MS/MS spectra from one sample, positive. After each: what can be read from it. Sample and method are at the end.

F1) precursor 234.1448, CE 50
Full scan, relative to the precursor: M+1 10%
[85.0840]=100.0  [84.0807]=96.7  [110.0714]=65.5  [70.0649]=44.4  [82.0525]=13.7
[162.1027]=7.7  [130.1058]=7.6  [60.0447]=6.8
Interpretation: C9H20N3O4+; most likely C9H19N3O4 as [M+H]+. No structure assigned. Confidence 0.95. Observed at 15.4 min.
Peak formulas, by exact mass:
- 162.1027 = C9H12N3+ (loss of H8O4)
- 110.0714 = C5H8N3+ (loss of C4H12O4)
- 84.0807 = C5H10N+ (loss of C4H10N2O4)
- 70.0649 = C4H8N+ (loss of C5H12N2O4)
- 60.0447 = C2H6NO+ (loss of C7H14N2O3)
Chance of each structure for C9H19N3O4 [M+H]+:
- 0.18 Seryl-lysine, NCCCCC(NC(=O)C(N)CO)C(=O)O
- 0.82 something else

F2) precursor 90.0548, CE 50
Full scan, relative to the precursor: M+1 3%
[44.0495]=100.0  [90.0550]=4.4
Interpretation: C3H8NO2+; most likely C3H7NO2 as [M+H]+. No structure assigned. A better scan would help confirm this. Confidence 0.71. Observed at 15.4 min.
Peak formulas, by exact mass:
- 90.0550 = C3H8NO2+ (precursor)
- 44.0495 = C2H6N+ (loss of CH2O2)
Chance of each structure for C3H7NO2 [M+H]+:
- 0.31 Alanine, CC(N)C(=O)O
- 0.04 beta-Alanine, NCCC(=O)O
- 0.04 Sarcosine, CNCC(=O)O
- 0.61 something else

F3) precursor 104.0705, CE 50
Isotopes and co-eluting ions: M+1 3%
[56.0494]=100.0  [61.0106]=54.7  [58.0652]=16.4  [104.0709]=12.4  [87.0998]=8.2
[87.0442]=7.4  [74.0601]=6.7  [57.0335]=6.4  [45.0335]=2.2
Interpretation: C4H10NO2+; most likely C4H9NO2 as [M+H]+. No structure assigned. Confidence 0.86. Observed at 15.4 min.
Peak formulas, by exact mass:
- 104.0709 = C4H10NO2+ (precursor)
- 87.0442 = C4H7O2+ (loss of NH3)
- 74.0601 = C3H8NO+ (loss of CH2O)
- 58.0652 = C3H8N+ (loss of CH2O2)
- 57.0335 = C3H5O+ (loss of CH5NO)
- 56.0494 = C3H6N+ (loss of CH4O2)
Chance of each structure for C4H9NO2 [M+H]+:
- 0.11 (3-aminooxetan-3-yl)methanol, NC1(CO)COC1
- 0.89 something else

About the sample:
Sample origin: Escherichia coli
MS platform: Thermo Orbitrap Exploris 240
Strain: clinical isolate
Dose: 4x MIC
Material: culture supernatant
Time: 2 h
Project: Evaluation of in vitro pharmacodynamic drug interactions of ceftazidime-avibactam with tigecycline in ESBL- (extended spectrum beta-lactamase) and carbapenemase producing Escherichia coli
